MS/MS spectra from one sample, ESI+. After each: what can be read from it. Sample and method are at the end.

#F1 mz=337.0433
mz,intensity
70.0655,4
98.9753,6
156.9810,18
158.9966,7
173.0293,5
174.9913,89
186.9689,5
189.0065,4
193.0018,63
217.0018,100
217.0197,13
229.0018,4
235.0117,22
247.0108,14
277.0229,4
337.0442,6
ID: Likely metal adduct ion. RT = 22 s

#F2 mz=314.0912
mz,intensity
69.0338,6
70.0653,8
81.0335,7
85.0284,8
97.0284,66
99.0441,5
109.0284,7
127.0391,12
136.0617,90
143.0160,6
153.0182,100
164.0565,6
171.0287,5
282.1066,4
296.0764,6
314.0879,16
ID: Assigned ions: 153.0182 C7H5O4+, 136.0617 C5H6N5+, 127.0391 C6H7O3+, 97.0284 C5H5O2+, 85.0284 C4H5O2+, 70.0653 C4H8N+. Tentatively 5'-Deoxy-5'-(methylsulfinyl)adenosine, C[S+]([O-])CC1OC(n2cnc3c(N)ncnc32)C(O)C1O or a related isomer (C11H15N5O4S, [M+H]+). Likely class: 5'-deoxyribonucleosides. RT = 22 s.
Ranked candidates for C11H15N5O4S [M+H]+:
  0.15 5'-Deoxy-5'-(methylsulfinyl)adenosine, C[S+]([O-])CC1OC(n2cnc3c(N)ncnc32)C(O)C1O
  0.85 something else

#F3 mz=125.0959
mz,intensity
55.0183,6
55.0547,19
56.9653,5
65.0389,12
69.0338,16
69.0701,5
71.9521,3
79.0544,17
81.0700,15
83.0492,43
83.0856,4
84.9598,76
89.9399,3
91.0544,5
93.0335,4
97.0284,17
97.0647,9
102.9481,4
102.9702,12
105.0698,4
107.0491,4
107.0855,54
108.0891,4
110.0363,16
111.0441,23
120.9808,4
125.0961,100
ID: Neutral losses: H2O to 107.0855, C3H6 to 83.0492, C2H6O to 79.0544, C4H8 to 69.0338. Fragment formulas: 107.0855 C8H11+, 83.0492 C5H7O+. C8H13O+; most likely C8H12O as [M+H]+. No structure assigned. RT = 50 s

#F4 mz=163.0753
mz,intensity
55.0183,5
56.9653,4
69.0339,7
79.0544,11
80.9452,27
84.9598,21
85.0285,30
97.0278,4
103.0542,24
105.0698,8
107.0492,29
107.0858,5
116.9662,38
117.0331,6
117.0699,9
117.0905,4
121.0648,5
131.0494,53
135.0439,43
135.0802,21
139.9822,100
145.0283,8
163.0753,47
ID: Neutral losses: C2H4 to 135.0439, CH4O to 131.0494, C2H4O2 to 103.0542, C6H6 to 85.0285. Fragment formulas: 135.0802 C9H11O+, 135.0439 C8H7O2+, 131.0494 C9H7O+, 107.0492 C7H7O+, 103.0542 C8H7+, 85.0285 C4H5O2+. Ion formula C10H11O2+; adduct and structure open. RT = 55 s.
Ranked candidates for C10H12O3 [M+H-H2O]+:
  0.12 Coniferyl alcohol, COc1cc(C=CCO)ccc1O
  0.88 something else

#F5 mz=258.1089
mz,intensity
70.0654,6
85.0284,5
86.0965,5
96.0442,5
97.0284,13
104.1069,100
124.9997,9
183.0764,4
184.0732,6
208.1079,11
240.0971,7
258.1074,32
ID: Main product ions: 104.1069 C5H14NO+, 97.0284 C5H5O2+. Best ion formula, uncertain: C8H21NO6P+. RT = 22 s.
Ranked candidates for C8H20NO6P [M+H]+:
  0.30 Glycero-3-phosphocholine, C[N+](C)(C)CCOP(=O)([O-])OCC(O)CO
  0.70 something else

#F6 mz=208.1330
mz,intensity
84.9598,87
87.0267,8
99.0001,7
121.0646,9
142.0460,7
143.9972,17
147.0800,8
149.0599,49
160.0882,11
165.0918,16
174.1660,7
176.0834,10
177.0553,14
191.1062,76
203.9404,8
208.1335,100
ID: Neutral losses: NH3 to 191.1062, C3H9N to 149.0599. Main product ions: 191.1062 C12H15O2+, 149.0599 C9H9O2+. Ion formula C12H18NO2+; adduct and structure open. RT = 69 s

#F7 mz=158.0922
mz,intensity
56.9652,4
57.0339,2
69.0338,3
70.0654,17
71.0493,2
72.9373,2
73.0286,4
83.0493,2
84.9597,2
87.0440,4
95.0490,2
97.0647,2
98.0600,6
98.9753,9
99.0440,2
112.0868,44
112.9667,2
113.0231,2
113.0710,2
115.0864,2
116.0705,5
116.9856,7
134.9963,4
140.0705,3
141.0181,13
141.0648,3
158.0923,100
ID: Neutral losses: CH2O2 to 112.0868. Assigned ions: 116.0705 C5H10NO2+, 112.0868 C5H10N3+, 98.0600 C5H8NO+, 87.0440 C4H7O2+, 73.0286 C3H5O2+, 70.0654 C4H8N+. C6H12N3O2+; most likely C6H11N3O2 as [M+H]+. No structure assigned. RT = 22 s.
Ranked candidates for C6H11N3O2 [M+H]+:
  0.14 NC1=NCCCC(C(=O)O)N1
  0.04 2-amino-7-hydroxy-4,5,6,7-tetrahydro-1H-1,3-diazocin-8-one, NC1=NCCCC(O)C(=O)N1
  0.03 4,6-dimethyl-1,2,5-triazepane-3,7-dione, CC1NC(C)C(O)=NN=C1O
  0.79 something else

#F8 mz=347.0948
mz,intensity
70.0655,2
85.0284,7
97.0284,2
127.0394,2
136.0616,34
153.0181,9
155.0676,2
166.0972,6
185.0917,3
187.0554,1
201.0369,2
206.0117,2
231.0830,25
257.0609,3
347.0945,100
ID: Best ion formula, uncertain: C12H20NaO10+. Possibly formed in the source. RT = 23 s

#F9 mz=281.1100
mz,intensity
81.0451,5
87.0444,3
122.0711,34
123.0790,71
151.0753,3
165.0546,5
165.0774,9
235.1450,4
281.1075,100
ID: Fragments with one fitting formula: 81.0451 C4H5N2+. No formula scored well. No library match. RT = 32 s

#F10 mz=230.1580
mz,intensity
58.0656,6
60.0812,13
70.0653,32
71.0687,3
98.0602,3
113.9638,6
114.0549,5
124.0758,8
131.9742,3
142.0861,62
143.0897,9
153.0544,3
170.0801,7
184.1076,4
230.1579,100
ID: [M]+ of C11H21N2O3; best candidate, uncertain: Tmap, CC(C(=O)N1CCCC1C(=O)[O-])[N+](C)(C)C. The selected precursor is its M+1 isotope peak. RT = 25 s

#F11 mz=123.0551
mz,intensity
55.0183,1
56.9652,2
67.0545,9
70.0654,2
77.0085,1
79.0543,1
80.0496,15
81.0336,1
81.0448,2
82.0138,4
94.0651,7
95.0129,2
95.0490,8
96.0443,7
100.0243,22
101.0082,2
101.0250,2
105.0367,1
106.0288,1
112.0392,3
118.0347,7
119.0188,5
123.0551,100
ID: Neutral losses: HCN to 96.0443, C2H2O to 81.0448, HNCO to 80.0496. Peaks explained: 80.0496 C5H6N+, 67.0545 C5H7+. Best ion formula, uncertain: C6H7N2O+. RT = 20 s

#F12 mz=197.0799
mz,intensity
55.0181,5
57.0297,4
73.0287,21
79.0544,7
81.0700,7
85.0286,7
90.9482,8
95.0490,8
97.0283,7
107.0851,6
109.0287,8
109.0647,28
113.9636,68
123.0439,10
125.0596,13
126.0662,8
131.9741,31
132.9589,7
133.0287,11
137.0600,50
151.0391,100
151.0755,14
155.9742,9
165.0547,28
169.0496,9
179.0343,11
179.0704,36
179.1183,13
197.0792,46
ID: Neutral losses: H2O to 179.0704, CH4O to 165.0547, C2H6O to 151.0391, C2H4O2 to 137.0600. Fragment formulas: 151.0391 C8H7O3+, 137.0600 C8H9O2+. C10H13O4+; most likely C10H12O4 as [M+H]+. No structure assigned. RT = 42 s

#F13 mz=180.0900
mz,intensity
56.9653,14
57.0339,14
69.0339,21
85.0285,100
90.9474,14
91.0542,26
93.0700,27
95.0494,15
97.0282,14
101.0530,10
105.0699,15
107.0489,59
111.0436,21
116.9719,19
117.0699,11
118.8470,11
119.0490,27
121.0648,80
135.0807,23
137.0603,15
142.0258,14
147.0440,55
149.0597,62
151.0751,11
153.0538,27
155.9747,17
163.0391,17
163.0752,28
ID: Fragments with one fitting formula: 135.0807 C9H11O+, 121.0648 C8H9O+, 111.0436 C6H7O2+, 107.0489 C7H7O+, 105.0699 C8H9+. No formula scored well. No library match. RT = 55 s

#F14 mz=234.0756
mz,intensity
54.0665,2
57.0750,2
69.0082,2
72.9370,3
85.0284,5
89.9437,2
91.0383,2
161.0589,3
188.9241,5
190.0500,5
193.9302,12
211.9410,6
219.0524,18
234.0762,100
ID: Fragment formulas: 190.0500 C10H8NO3+, 161.0589 C10H9O2+, 91.0383 C3H7O3+, 85.0284 C4H5O2+. C12H12NO4+; most likely C12H11NO4 as [M+H]+. No structure assigned. RT = 35 s.
Ranked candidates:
  0.22 Casimiroin, COc1cc(=O)n(C)c2c3c(ccc12)OCO3 as [M+H]+
  0.06 Bergapten, COc1c2ccoc2cc2oc(=O)ccc12 as [M+NH4]+
  0.72 something else

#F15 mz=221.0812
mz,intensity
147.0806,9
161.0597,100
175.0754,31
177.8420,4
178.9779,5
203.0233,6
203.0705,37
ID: Neutral losses: H2O to 203.0705, CH2O2 to 175.0754, C2H4O2 to 161.0597. Fragment formulas: 203.0705 C12H11O3+, 175.0754 C11H11O2+, 161.0597 C10H9O2+. C12H13O4+; most likely C12H12O4 as [M+H]+. No structure assigned. RT = 45 s.
Ranked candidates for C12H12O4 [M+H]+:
  0.07 2-(6-methoxy-3-oxo-1,2-dihydroinden-1-yl)acetic acid, COc1ccc2c(c1)C(CC(=O)O)CC2=O
  0.04 3-acetyl-6-methoxy-3,4-dihydroisochromen-1-one, COc1ccc2c(c1)CC(C(C)=O)OC2=O
  0.89 something else

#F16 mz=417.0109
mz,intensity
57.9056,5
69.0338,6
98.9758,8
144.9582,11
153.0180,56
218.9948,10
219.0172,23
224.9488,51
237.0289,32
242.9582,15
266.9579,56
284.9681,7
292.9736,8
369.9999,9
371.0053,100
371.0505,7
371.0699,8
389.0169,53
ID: Neutral losses: CO to 389.0169, CH2O2 to 371.0053. Fragments with one fitting formula: 69.0338 C4H5O+. No formula scored well. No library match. RT = 34 s

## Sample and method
MS platform: Q Exactive
Study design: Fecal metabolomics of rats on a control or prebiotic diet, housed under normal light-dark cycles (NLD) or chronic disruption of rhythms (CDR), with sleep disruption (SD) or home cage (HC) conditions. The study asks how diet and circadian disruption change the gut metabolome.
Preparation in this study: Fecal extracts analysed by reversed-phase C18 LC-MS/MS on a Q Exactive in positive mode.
Run type: medium control
Title: ONR Primary - Rat - fecal
Repository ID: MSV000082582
